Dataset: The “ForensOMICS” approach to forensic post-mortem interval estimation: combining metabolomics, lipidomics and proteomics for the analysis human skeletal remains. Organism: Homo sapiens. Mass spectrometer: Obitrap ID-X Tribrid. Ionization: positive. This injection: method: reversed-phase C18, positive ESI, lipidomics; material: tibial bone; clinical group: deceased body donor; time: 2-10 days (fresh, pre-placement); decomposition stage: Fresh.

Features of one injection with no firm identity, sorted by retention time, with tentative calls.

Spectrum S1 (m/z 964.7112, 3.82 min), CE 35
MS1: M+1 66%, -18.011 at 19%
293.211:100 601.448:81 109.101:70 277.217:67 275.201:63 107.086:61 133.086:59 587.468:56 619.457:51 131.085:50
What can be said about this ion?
Low-mass fragments fit 131.085 C10H11+, 109.101 C8H13+, 107.086 C8H11+. No formula scored well. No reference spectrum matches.

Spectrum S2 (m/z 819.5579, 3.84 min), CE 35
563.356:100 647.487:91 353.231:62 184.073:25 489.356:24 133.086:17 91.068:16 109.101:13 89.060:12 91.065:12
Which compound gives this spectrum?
Low-mass fragments fit 109.101 C8H13+, 89.060 C4H9O2+. No formula scored well. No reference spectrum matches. The spectrum may be mixed.

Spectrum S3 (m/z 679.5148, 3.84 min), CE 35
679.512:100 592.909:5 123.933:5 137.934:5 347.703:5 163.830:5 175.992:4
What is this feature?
Reads as inorganic or metal-containing ion.
